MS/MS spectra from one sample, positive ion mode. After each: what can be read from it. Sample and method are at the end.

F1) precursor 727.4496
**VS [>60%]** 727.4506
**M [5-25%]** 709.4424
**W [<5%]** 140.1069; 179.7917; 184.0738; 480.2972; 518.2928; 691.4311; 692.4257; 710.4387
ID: Likely formula C41H62N2O9 ([M+H]+, ion C41H63N2O9+). Estimated probability 0.71. tR 752 s.
Peak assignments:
140.1069: C8H14NO+
691.4311: C41H59N2O7+ loss of 2 H2O
709.4424: C41H61N2O8+ loss of H2O
727.4506: C41H63N2O9+ precursor

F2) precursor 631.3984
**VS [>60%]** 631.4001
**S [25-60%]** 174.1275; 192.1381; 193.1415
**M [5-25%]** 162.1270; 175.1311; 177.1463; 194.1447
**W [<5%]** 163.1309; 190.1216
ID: Low-mass fragments fit 174.1275 C12H16N+, 162.1270 C11H16N+. Formula: undetermined. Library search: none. tR 675 s.

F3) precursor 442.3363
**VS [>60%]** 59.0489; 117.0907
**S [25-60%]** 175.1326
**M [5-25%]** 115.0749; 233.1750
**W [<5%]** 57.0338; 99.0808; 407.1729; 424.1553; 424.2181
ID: [M+NH4]+ of C21H44O8, probably PPG (7), CC(O)COC(C)COC(C)COC(C)COC(C)COC(C)COC(C)CO. Likely class: Organooxygen compounds. Estimated probability 0.84. tR 673 s.
Ranked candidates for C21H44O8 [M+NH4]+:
84% PPG (7), CC(O)COC(C)COC(C)COC(C)COC(C)COC(C)COC(C)CO
3% CC(O)COCC(C)OCC(C)OCC(C)OCC(C)OCC(C)OCC(C)O
13% something else
Peak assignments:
59.0489: C3H7O+
99.0808: C6H11O+
115.0749: C6H11O2+
117.0907: C6H13O2+
175.1326: C9H19O3+
233.1750: C12H25O4+

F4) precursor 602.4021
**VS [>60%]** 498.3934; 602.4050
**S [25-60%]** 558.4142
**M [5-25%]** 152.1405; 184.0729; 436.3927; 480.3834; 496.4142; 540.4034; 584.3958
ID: Mass differences fit CO2 to 558.4142. Candidate ion formulas, none certain: C35H56NO7+ 0.85. If C35H56NO7+: assigned ions: 558.4142 C34H56NO5+, 540.4034 C34H54NO4+, 498.3934 C32H52NO3+, 496.4142 C33H54NO2+, 480.3834 C32H50NO2+, 436.3927 C31H50N+. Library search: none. tR 746 s.

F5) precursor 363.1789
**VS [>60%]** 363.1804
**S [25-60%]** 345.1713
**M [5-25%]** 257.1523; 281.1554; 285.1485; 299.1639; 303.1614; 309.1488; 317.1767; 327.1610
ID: Likely formula C20H26O6 ([M+H]+, ion C20H27O6+). Estimated probability 0.79. tR 698 s.
Ranked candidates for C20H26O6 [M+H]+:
15% Nodosin, C=C1C(=O)C23CC1CC(O)C2C12COC(O)C1C(C)(C)CCC2OC3=O
5% Humirianthol, CC12CCC3C(=CC4OC(=O)C5(C)C4C34CCC5(O)OC4)C1OCC2O
80% something else
Peak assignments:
257.1523: C17H21O2+
285.1485: C18H21O3+ loss of C2H6O3
299.1639: C19H23O3+ loss of CH2O2 + H2O
309.1488: C20H21O3+ loss of 3 H2O
363.1804: C20H27O6+ precursor

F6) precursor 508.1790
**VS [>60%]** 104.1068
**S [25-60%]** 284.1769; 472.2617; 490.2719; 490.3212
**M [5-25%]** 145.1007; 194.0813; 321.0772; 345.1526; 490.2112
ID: Ion formula C24H30NO11+; adduct and structure open. This scan alone may not settle the call. tR 676 s.

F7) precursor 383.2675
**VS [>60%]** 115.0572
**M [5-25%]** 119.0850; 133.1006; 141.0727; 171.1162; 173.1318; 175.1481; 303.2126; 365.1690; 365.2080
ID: Low-mass fragments fit 173.1318 C13H17+, 171.1162 C13H15+, 133.1006 C10H13+, 119.0850 C9H11+. Formula: undetermined. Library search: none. tR 683 s.

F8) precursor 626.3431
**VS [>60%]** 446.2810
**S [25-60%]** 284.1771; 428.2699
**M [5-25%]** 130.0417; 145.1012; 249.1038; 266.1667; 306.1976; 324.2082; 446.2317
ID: Mass differences fit C6H12O6 to 446.2810. Candidate ion formulas, none certain: C32H53NO9P+ 0.59. If C32H53NO9P+: assigned ions: 446.2810 C26H41NO3P+, 145.1012 C11H13+. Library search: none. tR 688 s.

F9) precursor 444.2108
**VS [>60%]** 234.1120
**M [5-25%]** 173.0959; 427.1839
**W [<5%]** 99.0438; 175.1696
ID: [M+NH4]+ of C23H26N2O6, probably CC(C)(c1ccc(OCC2CNC(=O)O2)cc1)c1ccc(OCC2CNC(=O)O2)cc1. Likely class: Benzene and substituted derivatives. Estimated probability 0.71. tR 750 s.
Ranked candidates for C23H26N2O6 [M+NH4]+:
71% CC(C)(c1ccc(OCC2CNC(=O)O2)cc1)c1ccc(OCC2CNC(=O)O2)cc1
29% something else
Peak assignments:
173.0959: C12H13O+
234.1120: C13H16NO3+ from *C(C)(C)c1ccc(OCC2CNC(=O)O2)cc1

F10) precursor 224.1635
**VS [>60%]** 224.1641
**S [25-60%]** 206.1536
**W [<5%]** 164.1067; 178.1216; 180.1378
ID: Likely formula C13H21NO2 ([M+H]+, ion C13H22NO2+). Estimated probability 0.87. tR 720 s.
Peak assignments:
164.1067: C10H14NO+ loss of C3H8O
206.1536: C13H20NO+ loss of H2O
224.1641: C13H22NO2+ precursor

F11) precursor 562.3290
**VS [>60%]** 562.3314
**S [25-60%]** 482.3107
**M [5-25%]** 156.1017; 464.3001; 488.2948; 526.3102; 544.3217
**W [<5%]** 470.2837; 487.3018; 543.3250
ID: Mass differences fit 2 H2O to 526.3102. Low-mass fragments fit 156.1017 C8H14NO2+. Formula: undetermined. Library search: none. tR 673 s.

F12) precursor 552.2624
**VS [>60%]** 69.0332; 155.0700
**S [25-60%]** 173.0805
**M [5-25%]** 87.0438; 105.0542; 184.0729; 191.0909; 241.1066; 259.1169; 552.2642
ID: [M+NH4]+ of C24H38O13, probably CC(O)CC(=O)OC(C)CC(=O)OC(C)CC(=O)OC(C)CC(=O)OC(C)CC(=O)OC(C)CC(=O)O. Likely class: Carboxylic acids and derivatives. Estimated probability 0.79. tR 755 s.
Ranked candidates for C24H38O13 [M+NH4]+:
79% CC(O)CC(=O)OC(C)CC(=O)OC(C)CC(=O)OC(C)CC(=O)OC(C)CC(=O)OC(C)CC(=O)O
21% something else
Peak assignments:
69.0332: C4H5O+
87.0438: C4H7O2+
105.0542: C4H9O3+
155.0700: C8H11O3+
173.0805: C8H13O4+
191.0909: C8H15O5+
241.1066: C12H17O5+
259.1169: C12H19O6+
552.2642: C24H42NO13+ precursor

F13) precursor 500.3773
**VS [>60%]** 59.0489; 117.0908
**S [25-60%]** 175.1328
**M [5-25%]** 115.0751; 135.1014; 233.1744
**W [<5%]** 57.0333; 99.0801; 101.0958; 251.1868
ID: [M+NH4]+ of C24H50O9, probably PPG (8), CC(O)COC(C)COC(C)COC(C)COC(C)COC(C)COC(C)COC(C)CO. Likely class: Organooxygen compounds. Estimated probability 0.71. tR 747 s.
Ranked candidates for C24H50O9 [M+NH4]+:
71% PPG (8), CC(O)COC(C)COC(C)COC(C)COC(C)COC(C)COC(C)COC(C)CO
6% CC(O)COC(C)COC(C)COC(C)COCC(C)OCC(C)OCC(C)OCC(C)O
23% something else
Peak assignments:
57.0333: C3H5O+
59.0489: C3H7O+
115.0751: C6H11O2+
117.0908: C6H13O2+
135.1014: C6H15O3+
175.1328: C9H19O3+
233.1744: C12H25O4+

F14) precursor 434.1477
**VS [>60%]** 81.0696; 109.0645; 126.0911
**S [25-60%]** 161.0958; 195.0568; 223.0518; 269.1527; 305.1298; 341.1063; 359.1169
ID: Mass differences fit C2H5NO2 to 359.1169. Low-mass fragments fit 126.0911 C7H12NO+, 109.0645 C7H9O+, 81.0696 C6H9+. Formula: undetermined. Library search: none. tR 693 s.

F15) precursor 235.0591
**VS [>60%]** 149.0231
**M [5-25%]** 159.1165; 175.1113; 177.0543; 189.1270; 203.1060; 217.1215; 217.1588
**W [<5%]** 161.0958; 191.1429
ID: Candidate ion formulas, none certain: C12H11O5+ 0.44. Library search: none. tR 731 s.

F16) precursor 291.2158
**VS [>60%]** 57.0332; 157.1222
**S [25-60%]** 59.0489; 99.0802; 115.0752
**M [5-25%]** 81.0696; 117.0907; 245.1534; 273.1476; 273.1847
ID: [M+H]+ of C15H30O5; a weak lead is C=CCOCC(C)OCC(C)OCC(C)OCC(C)O or something close to it. Estimated probability 0.50. tR 672 s.
Ranked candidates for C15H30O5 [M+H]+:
40% C=CCOCC(C)OCC(C)OCC(C)OCC(C)O
18% 2-[2-[2-(2-prop-2-enoxypropoxy)propoxy]propoxy]propan-1-ol, C=CCOC(C)COC(C)COC(C)COC(C)CO
42% something else
Peak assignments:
57.0332: C3H5O+
59.0489: C3H7O+
81.0696: C6H9+
99.0802: C6H11O+
115.0752: C6H11O2+
117.0907: C6H13O2+
157.1222: C9H17O2+

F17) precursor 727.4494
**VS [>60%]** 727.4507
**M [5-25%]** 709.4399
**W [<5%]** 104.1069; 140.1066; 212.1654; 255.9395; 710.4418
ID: Likely formula C41H62N2O9 ([M+H]+, ion C41H63N2O9+). This scan alone may not settle the call. Estimated probability 0.71. tR 753 s.
Peak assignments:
104.1069: C5H14NO+
140.1066: C8H14NO+
709.4399: C41H61N2O8+ loss of H2O
727.4507: C41H63N2O9+ precursor

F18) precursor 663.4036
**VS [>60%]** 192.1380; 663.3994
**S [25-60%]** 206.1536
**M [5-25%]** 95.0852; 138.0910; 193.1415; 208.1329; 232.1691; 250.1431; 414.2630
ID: Low-mass fragments fit 138.0910 C8H12NO+, 95.0852 C7H11+. Formula: undetermined. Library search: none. tR 735 s.

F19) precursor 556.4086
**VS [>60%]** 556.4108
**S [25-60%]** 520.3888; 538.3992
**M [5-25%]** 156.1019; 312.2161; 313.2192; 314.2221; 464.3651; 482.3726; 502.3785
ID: Best ion formula, uncertain: C31H56NO7+. The selected precursor is its M+2 isotope peak. tR 725 s.

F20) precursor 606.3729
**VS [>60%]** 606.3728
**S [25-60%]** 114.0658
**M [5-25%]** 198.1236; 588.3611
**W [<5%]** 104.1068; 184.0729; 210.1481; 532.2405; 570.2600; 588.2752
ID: Best ion formula, uncertain: C32H52N3O8+. Estimated probability 0.64. tR 684 s.
Peak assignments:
104.1068: C5H14NO+
114.0658: C4H8N3O+
184.0729: C9H12O4+•
198.1236: C9H16N3O2+
210.1481: C12H20NO2+
606.3728: C32H52N3O8+ precursor

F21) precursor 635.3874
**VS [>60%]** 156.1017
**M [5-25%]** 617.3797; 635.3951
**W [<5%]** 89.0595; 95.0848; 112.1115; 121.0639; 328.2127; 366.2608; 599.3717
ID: Mass differences fit H2O to 617.3797. Candidate ion formulas, none certain: C34H55N2O9+ 0.77. The first would be C34H54N2O9 as [M+H]+. If C34H55N2O9+: fragments: 617.3797 C34H53N2O8+, 156.1017 C8H14NO2+. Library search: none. tR 713 s.

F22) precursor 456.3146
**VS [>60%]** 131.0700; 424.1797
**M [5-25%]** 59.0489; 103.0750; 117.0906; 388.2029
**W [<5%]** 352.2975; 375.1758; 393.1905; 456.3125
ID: Likely formula C21H42O9 ([M+NH4]+, ion C21H46NO9+). Some main peaks are unassigned, so the spectrum may be mixed. tR 676 s.

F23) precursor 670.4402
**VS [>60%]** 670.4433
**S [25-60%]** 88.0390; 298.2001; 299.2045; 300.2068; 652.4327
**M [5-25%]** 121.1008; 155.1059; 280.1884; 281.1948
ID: Best ion formula, uncertain: C36H62NO10+. The selected precursor is its M+2 isotope peak. Estimated probability 0.86. tR 728 s.

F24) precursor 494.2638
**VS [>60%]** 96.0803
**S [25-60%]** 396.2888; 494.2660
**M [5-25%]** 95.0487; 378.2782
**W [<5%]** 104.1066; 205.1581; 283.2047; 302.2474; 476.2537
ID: Mass differences fit H3PO4 to 396.2888. Low-mass fragments fit 96.0803 C6H10N+, 95.0487 C6H7O+. Formula: undetermined. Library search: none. tR 726 s.

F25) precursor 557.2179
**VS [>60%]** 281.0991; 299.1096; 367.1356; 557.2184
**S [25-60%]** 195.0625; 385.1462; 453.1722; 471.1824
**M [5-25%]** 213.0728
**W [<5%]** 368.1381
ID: [M+Na]+ of C24H38O13, probably CC(O)CC(=O)OC(C)CC(=O)OC(C)CC(=O)OC(C)CC(=O)OC(C)CC(=O)OC(C)CC(=O)O. Likely class: Carboxylic acids and derivatives. Estimated probability 0.79. tR 755 s.
Ranked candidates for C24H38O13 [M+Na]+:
79% CC(O)CC(=O)OC(C)CC(=O)OC(C)CC(=O)OC(C)CC(=O)OC(C)CC(=O)OC(C)CC(=O)O
21% something else
Peak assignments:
195.0625: C8H12NaO4+
213.0728: C8H14NaO5+
281.0991: C12H18NaO6+
299.1096: C12H20NaO7+
367.1356: C16H24NaO8+
385.1462: C16H26NaO9+
453.1722: C20H30NaO10+
471.1824: C20H32NaO11+ loss of C4H6O2
557.2184: C24H38NaO13+ precursor

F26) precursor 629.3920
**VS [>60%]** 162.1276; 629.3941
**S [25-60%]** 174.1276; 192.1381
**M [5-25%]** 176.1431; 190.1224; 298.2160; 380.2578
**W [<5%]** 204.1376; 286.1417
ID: Low-mass fragments fit 174.1276 C12H16N+, 162.1276 C11H16N+. Candidate ion formulas, none certain: C39H53N2O5+ 0.47. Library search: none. tR 682 s.

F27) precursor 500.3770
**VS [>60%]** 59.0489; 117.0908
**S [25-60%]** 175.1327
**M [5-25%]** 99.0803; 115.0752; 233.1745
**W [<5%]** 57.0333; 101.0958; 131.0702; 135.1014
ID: [M+NH4]+ of C24H50O9, probably PPG (8), CC(O)COC(C)COC(C)COC(C)COC(C)COC(C)COC(C)COC(C)CO. Likely class: Organooxygen compounds. Estimated probability 0.72. tR 745 s.
Ranked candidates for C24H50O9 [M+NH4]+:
72% PPG (8), CC(O)COC(C)COC(C)COC(C)COC(C)COC(C)COC(C)COC(C)CO
6% CC(O)COC(C)COC(C)COC(C)COCC(C)OCC(C)OCC(C)OCC(C)O
22% something else
Peak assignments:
59.0489: C3H7O+
99.0803: C6H11O+
115.0752: C6H11O2+
117.0908: C6H13O2+
175.1327: C9H19O3+
233.1745: C12H25O4+

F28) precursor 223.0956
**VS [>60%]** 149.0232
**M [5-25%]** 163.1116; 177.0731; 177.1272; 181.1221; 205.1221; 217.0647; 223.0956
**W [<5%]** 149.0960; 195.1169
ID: Likely formula C12H14O4 ([M+H]+, ion C12H15O4+). Estimated probability 0.89. tR 698 s.
Ranked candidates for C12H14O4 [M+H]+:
19% Monobutyl phthalate, CCCCOC(=O)c1ccccc1C(=O)O
10% Diethyl phthalate, CCOC(=O)c1ccccc1C(=O)OCC
71% something else
Peak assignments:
149.0232: C8H5O3+ loss of C4H10O
149.0960: C10H13O+ loss of C2H2O3
223.0956: C12H15O4+ precursor

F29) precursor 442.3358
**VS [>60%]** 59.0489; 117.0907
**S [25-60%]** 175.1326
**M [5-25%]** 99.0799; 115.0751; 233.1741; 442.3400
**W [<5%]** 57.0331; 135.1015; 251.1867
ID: [M+NH4]+ of C21H44O8, probably PPG (7), CC(O)COC(C)COC(C)COC(C)COC(C)COC(C)COC(C)CO. Likely class: Organooxygen compounds. Estimated probability 0.85. tR 671 s.
Ranked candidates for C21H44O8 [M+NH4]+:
85% PPG (7), CC(O)COC(C)COC(C)COC(C)COC(C)COC(C)COC(C)CO
3% CC(O)COCC(C)OCC(C)OCC(C)OCC(C)OCC(C)OCC(C)O
12% something else
Peak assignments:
57.0331: C3H5O+
59.0489: C3H7O+
99.0799: C6H11O+
115.0751: C6H11O2+
117.0907: C6H13O2+
175.1326: C9H19O3+
233.1741: C12H25O4+
442.3400: C21H48NO8+ precursor

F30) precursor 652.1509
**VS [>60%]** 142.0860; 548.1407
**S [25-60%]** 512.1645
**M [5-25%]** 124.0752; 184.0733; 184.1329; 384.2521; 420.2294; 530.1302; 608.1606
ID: Low-mass fragments fit 142.0860 C7H12NO2+, 124.0752 C7H10NO+. Formula: undetermined. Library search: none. tR 703 s.

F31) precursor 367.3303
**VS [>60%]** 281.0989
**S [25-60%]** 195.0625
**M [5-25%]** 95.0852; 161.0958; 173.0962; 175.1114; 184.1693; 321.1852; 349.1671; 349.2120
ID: Best ion formula, uncertain: C22H43N2O2+. This scan alone may not settle the call. tR 729 s.

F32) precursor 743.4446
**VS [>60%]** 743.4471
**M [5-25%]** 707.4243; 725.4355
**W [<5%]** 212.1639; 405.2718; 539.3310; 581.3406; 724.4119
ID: Best ion formula, uncertain: C41H63N2O10+. Estimated probability 0.61. tR 717 s.
Peak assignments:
212.1639: C12H22NO2+
539.3310: C28H47N2O8+
581.3406: C30H49N2O9+
707.4243: C41H59N2O8+ loss of 2 H2O
725.4355: C41H61N2O9+ loss of H2O
743.4471: C41H63N2O10+ precursor

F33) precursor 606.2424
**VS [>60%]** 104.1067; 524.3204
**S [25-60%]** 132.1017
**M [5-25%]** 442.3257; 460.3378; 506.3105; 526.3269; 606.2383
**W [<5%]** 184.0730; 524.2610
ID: Low-mass fragments fit 132.1017 C6H14NO2+, 104.1067 C5H14NO+. Possible markers: 104.1067 (choline). Formula: undetermined. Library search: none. tR 754 s.

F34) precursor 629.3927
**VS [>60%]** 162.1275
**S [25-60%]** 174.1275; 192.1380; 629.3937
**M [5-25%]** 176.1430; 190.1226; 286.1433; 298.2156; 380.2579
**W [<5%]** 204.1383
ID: Low-mass fragments fit 174.1275 C12H16N+, 162.1275 C11H16N+. Candidate ion formulas, none certain: C39H53N2O5+ 0.15. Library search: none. tR 680 s.

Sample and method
Source given for the study: environmental samples
Mass spectrometer: LTQ Orbitrap Elite
Sample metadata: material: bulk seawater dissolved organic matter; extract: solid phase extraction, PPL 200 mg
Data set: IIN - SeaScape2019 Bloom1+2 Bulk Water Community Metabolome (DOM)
Tags: Exometabolome, DOM, non-targeted Metabolomics, Ocean Community Metabolome
